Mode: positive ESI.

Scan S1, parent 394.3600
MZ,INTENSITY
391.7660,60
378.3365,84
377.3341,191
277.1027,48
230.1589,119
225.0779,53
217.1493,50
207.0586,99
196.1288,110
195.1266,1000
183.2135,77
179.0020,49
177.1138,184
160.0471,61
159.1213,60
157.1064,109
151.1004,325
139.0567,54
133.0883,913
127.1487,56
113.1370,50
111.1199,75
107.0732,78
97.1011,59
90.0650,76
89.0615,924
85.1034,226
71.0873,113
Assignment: Losses from the precursor: NH3 to 377.3341. Small ions: 127.1487 C9H19+, 97.1011 C7H13+. No confident formula. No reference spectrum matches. tR 452 s.

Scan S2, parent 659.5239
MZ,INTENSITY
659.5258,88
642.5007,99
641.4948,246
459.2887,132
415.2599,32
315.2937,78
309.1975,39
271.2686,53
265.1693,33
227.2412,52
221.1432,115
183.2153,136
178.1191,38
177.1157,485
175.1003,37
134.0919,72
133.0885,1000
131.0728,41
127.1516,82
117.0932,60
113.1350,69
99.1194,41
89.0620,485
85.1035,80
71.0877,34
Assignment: Tentative composition C39H72NaO6+. The call may need more than this one scan. Some main peaks are unassigned, so the spectrum may be mixed. tR 442 s.

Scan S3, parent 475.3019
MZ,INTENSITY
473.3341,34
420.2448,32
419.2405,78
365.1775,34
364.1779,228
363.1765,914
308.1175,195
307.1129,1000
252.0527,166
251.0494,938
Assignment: C28H44O4P+; most likely C28H43O4P as [M+H]+. No structure assigned. tR 489 s.

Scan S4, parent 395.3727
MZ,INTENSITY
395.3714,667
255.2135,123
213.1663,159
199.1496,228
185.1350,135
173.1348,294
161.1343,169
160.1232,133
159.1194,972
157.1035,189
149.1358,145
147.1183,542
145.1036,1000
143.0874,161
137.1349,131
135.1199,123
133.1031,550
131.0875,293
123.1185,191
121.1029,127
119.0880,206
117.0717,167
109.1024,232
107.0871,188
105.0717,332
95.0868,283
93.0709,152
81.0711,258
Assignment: Small ions: 161.1343 C12H17+, 147.1183 C11H15+, 123.1185 C9H15+, 109.1024 C8H13+, 107.0871 C8H11+, 95.0868 C7H11+, 93.0709 C7H9+, 81.0711 C6H9+. No confident formula. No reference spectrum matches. tR 469 s.

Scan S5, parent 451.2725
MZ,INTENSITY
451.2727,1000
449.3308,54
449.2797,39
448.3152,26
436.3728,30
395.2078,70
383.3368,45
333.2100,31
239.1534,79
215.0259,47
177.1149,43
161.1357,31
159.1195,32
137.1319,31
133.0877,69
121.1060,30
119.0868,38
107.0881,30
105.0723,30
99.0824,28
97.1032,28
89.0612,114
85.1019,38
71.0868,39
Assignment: Small ions: 119.0868 C9H11+, 89.0612 C4H9O2+, 85.1019 C6H13+, 71.0868 C5H11+. No confident formula. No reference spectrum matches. tR 473 s.

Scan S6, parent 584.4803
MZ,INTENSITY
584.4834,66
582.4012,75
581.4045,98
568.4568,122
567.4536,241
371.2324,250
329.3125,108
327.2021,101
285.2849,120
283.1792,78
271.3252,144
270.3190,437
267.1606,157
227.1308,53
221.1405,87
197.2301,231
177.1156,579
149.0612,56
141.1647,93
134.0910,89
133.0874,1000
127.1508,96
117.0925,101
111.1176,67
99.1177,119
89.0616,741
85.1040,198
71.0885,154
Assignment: Losses from the precursor: NH3 to 567.4536. Small ions: 141.1647 C10H21+, 117.0925 C6H13O2+, 111.1176 C8H15+, 99.1177 C7H15+. No confident formula. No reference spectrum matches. tR 471 s.

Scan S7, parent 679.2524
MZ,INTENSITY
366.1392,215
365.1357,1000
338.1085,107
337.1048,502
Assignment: Candidate ion formulas, none certain: C40H39O10+ 0.09. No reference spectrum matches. tR 540 s.

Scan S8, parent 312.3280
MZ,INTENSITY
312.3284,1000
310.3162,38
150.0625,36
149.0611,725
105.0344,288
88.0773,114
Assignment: Composition C20H42NO+; not identified further. A better scan would help confirm this. tR 532 s.

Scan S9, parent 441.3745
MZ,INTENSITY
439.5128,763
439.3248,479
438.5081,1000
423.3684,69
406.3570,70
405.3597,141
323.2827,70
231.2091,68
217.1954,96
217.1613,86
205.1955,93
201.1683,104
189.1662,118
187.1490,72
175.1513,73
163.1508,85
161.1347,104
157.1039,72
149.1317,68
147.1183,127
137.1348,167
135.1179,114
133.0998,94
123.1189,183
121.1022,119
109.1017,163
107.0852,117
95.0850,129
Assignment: Composition C30H49O2+; not identified further. A better scan would help confirm this. Some main peaks are unassigned, so the spectrum may be mixed. tR 501 s.

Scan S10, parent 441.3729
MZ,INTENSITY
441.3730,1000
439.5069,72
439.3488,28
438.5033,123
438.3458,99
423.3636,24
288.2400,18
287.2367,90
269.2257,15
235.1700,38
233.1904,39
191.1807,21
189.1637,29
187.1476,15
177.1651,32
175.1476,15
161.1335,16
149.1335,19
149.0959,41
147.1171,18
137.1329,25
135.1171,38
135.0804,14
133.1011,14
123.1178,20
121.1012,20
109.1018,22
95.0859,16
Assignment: Composition C30H49O2+; not identified further. Class: Prenol lipids. Confidence 1.00. tR 535 s.
Peak assignments: m/z 441.3730 C30H49O2+ precursor; m/z 423.3636 C30H47O+ loss of H2O; m/z 287.2367 C20H31O+ loss of C10H18O; m/z 269.2257 C20H29+ loss of C10H20O2; m/z 235.1700 C15H23O2+; m/z 233.1904 C16H25O+; m/z 191.1807 C14H23+; m/z 189.1637 C14H21+; m/z 187.1476 C14H19+; m/z 177.1651 C13H21+; m/z 175.1476 C13H19+; m/z 161.1335 C12H17+; m/z 149.1335 C11H17+; m/z 149.0959 C10H13O+; m/z 147.1171 C11H15+; m/z 137.1329 C10H17+; m/z 135.1171 C10H15+; m/z 135.0804 C9H11O+; m/z 133.1011 C10H13+; m/z 123.1178 C9H15+; m/z 121.1012 C9H13+; m/z 109.1018 C8H13+; m/z 95.0859 C7H11+

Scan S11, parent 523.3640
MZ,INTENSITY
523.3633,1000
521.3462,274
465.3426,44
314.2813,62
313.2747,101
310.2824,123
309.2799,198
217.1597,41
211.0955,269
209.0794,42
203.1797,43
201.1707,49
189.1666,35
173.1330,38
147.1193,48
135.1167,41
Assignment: Tentative composition C28H52NaO7+. A better scan would help confirm this. Confidence 0.79. tR 513 s.
Peak assignments: m/z 523.3633 C28H52NaO7+ precursor; m/z 313.2747 C19H37O3+; m/z 217.1597 C15H21O+; m/z 211.0955 C9H16NaO4+; m/z 209.0794 C9H14NaO4+; m/z 203.1797 C15H23+; m/z 173.1330 C13H17+; m/z 135.1167 C10H15+

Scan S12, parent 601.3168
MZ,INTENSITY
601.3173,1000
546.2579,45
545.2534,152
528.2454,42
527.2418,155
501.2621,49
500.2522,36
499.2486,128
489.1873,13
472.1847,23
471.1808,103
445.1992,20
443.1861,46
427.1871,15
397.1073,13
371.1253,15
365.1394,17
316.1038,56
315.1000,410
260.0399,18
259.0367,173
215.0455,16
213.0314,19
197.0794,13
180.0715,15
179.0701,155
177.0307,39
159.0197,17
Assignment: Tentative composition C28H51NaO10P+. A better scan would help confirm this. Confidence 0.64. tR 495 s.
Peak assignments: m/z 601.3173 C28H51NaO10P+ precursor; m/z 545.2534 C24H43NaO10P+ loss of C4H8; m/z 527.2418 C24H41NaO9P+ loss of C4H10O; m/z 471.1808 C20H33NaO9P+ loss of C8H18O; m/z 365.1394 C15H26O8P+; m/z 179.0701 C10H11O3+; m/z 159.0197 C4H9NaO3P+

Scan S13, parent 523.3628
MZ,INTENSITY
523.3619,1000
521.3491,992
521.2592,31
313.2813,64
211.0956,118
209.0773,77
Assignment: Tentative composition C28H52NaO7+. tR 516 s.

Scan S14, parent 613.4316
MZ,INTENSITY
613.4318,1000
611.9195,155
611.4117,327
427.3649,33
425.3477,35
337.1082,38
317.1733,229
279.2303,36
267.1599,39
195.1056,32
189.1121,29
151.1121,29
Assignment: Composition C32H62NaO9+; not identified further. This ion alone may not settle the call. tR 513 s.

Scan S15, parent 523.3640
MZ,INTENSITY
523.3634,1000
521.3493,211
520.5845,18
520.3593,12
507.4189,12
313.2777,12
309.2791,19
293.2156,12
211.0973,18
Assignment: Tentative composition C28H52NaO7+. tR 518 s.

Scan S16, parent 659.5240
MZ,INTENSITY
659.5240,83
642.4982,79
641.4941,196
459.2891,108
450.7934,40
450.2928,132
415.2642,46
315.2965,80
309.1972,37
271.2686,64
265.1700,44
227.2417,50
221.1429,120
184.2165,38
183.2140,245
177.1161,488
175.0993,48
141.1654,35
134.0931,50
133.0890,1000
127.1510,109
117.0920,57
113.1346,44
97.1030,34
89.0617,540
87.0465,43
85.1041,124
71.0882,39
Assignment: Tentative composition C39H72NaO6+. The call may need more than this one scan. Some main peaks are unassigned, so the spectrum may be mixed. tR 450 s.

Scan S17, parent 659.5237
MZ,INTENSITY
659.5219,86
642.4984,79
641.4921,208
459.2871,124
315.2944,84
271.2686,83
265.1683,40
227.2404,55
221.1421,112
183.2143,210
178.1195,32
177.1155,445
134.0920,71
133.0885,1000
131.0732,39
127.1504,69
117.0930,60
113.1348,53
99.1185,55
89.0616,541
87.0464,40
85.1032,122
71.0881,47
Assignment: Tentative composition C39H72NaO6+. The call may need more than this one scan. Some main peaks are unassigned, so the spectrum may be mixed. tR 454 s.

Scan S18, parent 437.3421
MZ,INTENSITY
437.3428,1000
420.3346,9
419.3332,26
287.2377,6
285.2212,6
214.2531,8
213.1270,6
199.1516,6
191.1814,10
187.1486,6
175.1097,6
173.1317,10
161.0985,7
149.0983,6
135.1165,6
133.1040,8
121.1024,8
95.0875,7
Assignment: Composition C30H45O2+; not identified further. Class: Prenol lipids. A better scan would help confirm this. Confidence 0.97. tR 534 s.
Peak assignments: m/z 437.3428 C30H45O2+ precursor; m/z 419.3332 C30H43O+ loss of H2O; m/z 287.2377 C20H31O+ loss of C10H14O; m/z 285.2212 C20H29O+ loss of C10H16O; m/z 213.1270 C15H17O+; m/z 191.1814 C14H23+; m/z 187.1486 C14H19+; m/z 135.1165 C10H15+; m/z 121.1024 C9H13+
Possible structures for C30H44O2 [M+H]+ (probability): 9% CC1CCC2(C)CCC3(C)C(=CC(=O)C4C5(C)C=CC(=O)C(C)(C)C5CCC43C)C2C1C (in silico); 8% CC1(C)CCC2(C)CCC3(C)C(=CC(=O)C4C5(C)C=CC(=O)C(C)(C)C5CCC43C)C2C1 (in silico); 83% not listed

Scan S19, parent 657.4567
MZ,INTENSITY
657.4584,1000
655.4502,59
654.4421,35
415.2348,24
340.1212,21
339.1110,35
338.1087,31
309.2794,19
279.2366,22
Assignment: Composition C34H66NaO10+; not identified further. A better scan would help confirm this. tR 511 s.

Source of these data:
Source: Homo sapiens
Acquired on: maXis
Preparation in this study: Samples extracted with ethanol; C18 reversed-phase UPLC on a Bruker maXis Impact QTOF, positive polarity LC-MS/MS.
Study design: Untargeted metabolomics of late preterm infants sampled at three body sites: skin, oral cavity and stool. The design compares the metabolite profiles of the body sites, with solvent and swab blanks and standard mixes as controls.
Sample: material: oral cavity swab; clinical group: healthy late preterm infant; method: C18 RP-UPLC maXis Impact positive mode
